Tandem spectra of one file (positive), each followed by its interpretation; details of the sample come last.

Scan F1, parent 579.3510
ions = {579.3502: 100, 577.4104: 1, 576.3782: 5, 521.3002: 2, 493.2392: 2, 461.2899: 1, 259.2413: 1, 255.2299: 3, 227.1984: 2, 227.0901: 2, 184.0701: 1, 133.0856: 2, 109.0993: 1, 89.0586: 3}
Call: By mass alone: 133.0856 C6H13O3+, 89.0586 C4H9O2+. Possible markers: 133.0856 (polyethylene glycol unit), 89.0586 (polyethylene glycol unit). RT = 355 s

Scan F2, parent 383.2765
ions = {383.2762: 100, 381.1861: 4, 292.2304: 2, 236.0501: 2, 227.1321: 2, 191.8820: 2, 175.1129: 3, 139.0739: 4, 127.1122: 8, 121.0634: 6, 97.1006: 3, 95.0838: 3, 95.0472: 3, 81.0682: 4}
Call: By mass alone: 97.1006 C7H13+. RT = 367 s

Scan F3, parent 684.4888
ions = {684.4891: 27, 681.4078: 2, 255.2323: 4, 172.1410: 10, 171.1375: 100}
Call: Ion C34H70NO12+, likely [M+NH4]+ of C34H66O12; structure open. RT = 371 s.
Peak formulas, by exact mass: 684.4891 = C34H70NO12+ precursor; 171.1375 = C10H19O2+
Structure candidates for C34H66O12 [M+NH4]+, most likely first: 0.46 CCCCCCCC(=O)OCCOCCOCCOCCOCCOCCOCCOCCOCCOC(=O)CCCCCCC; 0.09 CCCCC(CC)C(=O)OCCOCCOCCOCCOCCOCCOCCOCCOCCOC(=O)C(CC)CCCC; 0.04 CCCCCCCC(=O)OCCOCCOCCOCCOCCOCCOCCOCCOCCOC(=O)C(CC)CCCC; 0.41 something else

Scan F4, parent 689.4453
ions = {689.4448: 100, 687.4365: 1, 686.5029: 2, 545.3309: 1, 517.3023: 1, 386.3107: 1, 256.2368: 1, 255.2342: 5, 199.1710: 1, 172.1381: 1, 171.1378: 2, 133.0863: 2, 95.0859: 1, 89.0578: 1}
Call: Best ion formula, uncertain: C34H66NaO12+. This scan alone may not settle the call. RT = 374 s

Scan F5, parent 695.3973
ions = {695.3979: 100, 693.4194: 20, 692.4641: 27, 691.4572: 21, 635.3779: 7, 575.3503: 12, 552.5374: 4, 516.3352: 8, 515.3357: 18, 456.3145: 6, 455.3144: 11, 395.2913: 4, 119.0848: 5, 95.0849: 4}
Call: By mass alone: 119.0848 C9H11+, 95.0849 C7H11+. RT = 374 s

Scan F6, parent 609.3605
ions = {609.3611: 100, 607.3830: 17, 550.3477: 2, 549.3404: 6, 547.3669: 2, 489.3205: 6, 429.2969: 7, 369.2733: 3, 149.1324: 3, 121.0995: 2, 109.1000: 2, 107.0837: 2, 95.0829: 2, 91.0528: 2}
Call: Neutral losses: C6H12O6 to 429.2969. RT = 374 s

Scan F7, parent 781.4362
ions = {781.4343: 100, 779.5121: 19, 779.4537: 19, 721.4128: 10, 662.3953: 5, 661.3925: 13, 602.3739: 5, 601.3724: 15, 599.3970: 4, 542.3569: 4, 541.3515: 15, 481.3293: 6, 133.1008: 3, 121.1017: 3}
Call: Neutral losses: C2H4O2 to 721.4128. By mass alone: 133.1008 C10H13+. RT = 379 s

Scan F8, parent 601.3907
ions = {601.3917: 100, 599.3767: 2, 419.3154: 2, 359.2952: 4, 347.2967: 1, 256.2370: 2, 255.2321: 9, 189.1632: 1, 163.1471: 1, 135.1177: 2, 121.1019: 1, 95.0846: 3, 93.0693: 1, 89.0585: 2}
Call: The ion is C30H58NaO10+. This scan alone may not settle the call. RT = 380 s

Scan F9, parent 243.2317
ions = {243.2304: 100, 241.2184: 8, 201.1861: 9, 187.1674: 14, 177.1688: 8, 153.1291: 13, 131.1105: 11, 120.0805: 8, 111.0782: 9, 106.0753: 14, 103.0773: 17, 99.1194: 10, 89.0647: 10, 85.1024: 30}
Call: Neutral losses: C4H8 to 187.1674. RT = 380 s

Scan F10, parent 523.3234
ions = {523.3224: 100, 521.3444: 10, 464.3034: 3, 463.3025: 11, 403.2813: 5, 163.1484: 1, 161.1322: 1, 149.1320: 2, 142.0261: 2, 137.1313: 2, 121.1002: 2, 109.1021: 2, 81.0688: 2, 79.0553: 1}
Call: Best ion formula, uncertain: C27H48NaO8+. This scan alone may not settle the call. RT = 381 s.
Peak formulas, by exact mass: 523.3224 = C27H48NaO8+ precursor; 463.3025 = C27H43O6+ (H5NaO2 lost); 403.2813 = C25H39O4+ (C2H9NaO4 lost); 161.1322 = C12H17+; 149.1320 = C11H17+; 142.0261 = C6H6O4+•; 137.1313 = C10H17+; 121.1002 = C9H13+; 81.0688 = C6H9+
Structure candidates for C27H48O8 [M+Na]+, most likely first: 0.28 2,3-diacetyloxypropyl 12-acetyloxyoctadecanoate, CCCCCCC(CCCCCCCCCCC(=O)OCC(COC(C)=O)OC(C)=O)OC(C)=O; 0.03 CCCCCCCC(CCCCCCCCCC(=O)OCC(COC(C)=O)OC(C)=O)OC(C)=O; 0.69 something else

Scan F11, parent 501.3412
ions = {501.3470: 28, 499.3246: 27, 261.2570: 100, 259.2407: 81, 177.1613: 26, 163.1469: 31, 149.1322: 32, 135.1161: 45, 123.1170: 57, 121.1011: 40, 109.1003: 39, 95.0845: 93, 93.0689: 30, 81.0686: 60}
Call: Formula candidates: C27H49O8+ 0.54. If right, neutral C27H48O8, [M+H]+. Assuming C27H49O8+: main product ions: 261.2570 C19H33+, 259.2407 C19H31+, 163.1469 C12H19+, 149.1322 C11H17+, 135.1161 C10H15+, 123.1170 C9H15+, 121.1011 C9H13+, 109.1003 C8H13+, 95.0845 C7H11+, 93.0689 C7H9+, 81.0686 C6H9+. RT = 381 s

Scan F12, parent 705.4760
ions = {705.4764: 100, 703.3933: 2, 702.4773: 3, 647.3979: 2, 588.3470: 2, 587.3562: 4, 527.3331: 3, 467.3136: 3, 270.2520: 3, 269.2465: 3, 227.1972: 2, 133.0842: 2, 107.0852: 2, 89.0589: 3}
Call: By mass alone: 107.0852 C8H11+, 89.0589 C4H9O2+. Possible markers: 89.0589 (polyethylene glycol unit). RT = 382 s

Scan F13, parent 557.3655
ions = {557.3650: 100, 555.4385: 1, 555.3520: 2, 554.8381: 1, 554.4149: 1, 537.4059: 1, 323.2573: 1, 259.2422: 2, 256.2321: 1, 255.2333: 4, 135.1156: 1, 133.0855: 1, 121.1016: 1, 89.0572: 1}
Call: The ion is C28H54NaO9+. This scan alone may not settle the call. RT = 383 s

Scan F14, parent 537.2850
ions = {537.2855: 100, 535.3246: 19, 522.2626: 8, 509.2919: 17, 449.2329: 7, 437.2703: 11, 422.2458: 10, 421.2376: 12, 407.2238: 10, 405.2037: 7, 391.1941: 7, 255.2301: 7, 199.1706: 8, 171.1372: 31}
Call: Best ion formula, uncertain: C33H37N4O3+. This scan alone may not settle the call. RT = 383 s.
Peak formulas, by exact mass: 537.2855 = C33H37N4O3+ precursor; 449.2329 = C31H31NO2+•; 437.2703 = C31H35NO+•; 422.2458 = C30H32NO+ (C3H5N3O2 lost); 405.2037 = C27H25N4+ (C6H12O3 lost); 171.1372 = C10H19O2+

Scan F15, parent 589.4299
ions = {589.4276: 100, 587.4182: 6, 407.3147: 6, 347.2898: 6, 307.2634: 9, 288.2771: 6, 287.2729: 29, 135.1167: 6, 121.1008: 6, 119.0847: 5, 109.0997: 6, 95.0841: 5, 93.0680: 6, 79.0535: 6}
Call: Best ion formula, uncertain: C30H62NaO9+. Another ion of the same compound would help confirm this. RT = 386 s

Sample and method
Organism: Homo sapiens
Instrument: maXis
This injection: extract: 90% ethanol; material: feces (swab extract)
Dataset: AMG 500 09202016
